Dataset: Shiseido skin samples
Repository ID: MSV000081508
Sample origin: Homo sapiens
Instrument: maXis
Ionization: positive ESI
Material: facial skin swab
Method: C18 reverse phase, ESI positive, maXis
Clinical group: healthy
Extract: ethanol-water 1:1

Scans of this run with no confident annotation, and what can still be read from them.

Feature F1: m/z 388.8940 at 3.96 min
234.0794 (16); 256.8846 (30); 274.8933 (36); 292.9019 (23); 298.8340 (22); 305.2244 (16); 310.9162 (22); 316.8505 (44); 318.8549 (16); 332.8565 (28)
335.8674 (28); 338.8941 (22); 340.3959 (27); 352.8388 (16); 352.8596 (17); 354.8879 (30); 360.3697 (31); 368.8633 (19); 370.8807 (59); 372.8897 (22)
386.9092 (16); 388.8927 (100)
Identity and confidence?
Neutral losses: H2O to 370.8807. Formula: undetermined. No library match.

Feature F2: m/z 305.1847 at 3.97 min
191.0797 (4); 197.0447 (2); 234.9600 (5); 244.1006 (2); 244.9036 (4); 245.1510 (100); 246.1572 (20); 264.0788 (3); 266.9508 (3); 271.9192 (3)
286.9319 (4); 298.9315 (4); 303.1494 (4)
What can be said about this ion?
Ranked ion formulas (unconfirmed): C17H25N2O3+, score 0.08. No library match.

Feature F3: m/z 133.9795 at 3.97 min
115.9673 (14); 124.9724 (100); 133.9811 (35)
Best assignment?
Likely inorganic or metal-containing ion. This scan alone may not settle the call.

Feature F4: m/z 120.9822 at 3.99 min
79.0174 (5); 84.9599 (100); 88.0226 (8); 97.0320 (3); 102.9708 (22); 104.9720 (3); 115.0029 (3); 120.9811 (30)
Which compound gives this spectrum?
Likely inorganic or metal-containing ion. This scan alone may not settle the call.

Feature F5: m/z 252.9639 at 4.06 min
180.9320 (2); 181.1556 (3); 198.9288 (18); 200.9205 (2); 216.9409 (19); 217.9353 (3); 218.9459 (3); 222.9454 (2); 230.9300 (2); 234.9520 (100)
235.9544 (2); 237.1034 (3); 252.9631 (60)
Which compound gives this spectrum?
Likely inorganic or metal-containing ion.

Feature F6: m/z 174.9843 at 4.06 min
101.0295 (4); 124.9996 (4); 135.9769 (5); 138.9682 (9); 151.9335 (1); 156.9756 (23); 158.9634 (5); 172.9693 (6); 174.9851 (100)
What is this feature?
Likely inorganic or metal-containing ion. This scan alone may not settle the call.

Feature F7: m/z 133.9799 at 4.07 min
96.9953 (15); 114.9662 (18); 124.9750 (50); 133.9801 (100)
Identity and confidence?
Likely inorganic or metal-containing ion. This scan alone may not settle the call.

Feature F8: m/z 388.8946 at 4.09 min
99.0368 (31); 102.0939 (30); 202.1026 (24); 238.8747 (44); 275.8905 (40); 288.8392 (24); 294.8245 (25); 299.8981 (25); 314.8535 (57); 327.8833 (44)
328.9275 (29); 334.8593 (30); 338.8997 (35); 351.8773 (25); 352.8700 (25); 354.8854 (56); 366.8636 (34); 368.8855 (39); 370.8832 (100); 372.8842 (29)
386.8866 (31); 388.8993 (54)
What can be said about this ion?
Neutral losses: H2O to 370.8832, HF to 368.8855. Formula: undetermined. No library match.

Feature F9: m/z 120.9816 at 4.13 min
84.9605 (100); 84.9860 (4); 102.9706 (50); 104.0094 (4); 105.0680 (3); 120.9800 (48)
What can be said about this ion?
Likely calcium adduct ion: CaCH5O4+. This scan alone may not settle the call.

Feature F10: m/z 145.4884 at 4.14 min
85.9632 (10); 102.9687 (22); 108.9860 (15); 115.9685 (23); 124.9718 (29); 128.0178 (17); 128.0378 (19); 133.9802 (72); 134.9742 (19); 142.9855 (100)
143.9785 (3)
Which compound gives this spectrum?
Likely inorganic or metal-containing ion.

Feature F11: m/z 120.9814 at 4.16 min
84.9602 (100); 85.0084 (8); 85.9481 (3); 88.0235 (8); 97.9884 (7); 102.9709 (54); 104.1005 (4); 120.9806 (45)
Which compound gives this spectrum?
Likely inorganic or metal-containing ion. This scan alone may not settle the call.

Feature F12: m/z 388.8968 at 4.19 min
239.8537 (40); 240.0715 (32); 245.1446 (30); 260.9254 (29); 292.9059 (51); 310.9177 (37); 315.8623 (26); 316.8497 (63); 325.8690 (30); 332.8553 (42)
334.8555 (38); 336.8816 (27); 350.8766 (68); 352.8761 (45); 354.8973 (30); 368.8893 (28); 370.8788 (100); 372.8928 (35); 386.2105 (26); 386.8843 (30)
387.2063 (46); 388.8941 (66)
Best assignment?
Neutral losses: HF to 368.8893, 2 H2O to 352.8761. Formula: undetermined. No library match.

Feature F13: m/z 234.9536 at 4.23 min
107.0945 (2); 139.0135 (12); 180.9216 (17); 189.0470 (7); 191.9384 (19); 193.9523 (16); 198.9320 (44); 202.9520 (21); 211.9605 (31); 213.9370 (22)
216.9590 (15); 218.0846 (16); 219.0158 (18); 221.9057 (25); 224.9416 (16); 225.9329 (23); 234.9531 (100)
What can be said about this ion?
Likely inorganic or metal-containing ion. This scan alone may not settle the call.

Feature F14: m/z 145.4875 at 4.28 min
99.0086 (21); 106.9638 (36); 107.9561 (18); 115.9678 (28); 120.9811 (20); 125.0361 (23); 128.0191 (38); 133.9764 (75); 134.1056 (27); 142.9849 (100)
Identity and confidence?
Likely inorganic or metal-containing ion.

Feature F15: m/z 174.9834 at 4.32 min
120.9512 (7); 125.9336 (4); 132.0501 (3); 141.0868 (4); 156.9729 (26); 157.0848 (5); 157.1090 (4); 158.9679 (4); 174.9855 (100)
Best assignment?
Likely inorganic or metal-containing ion. This scan alone may not settle the call.
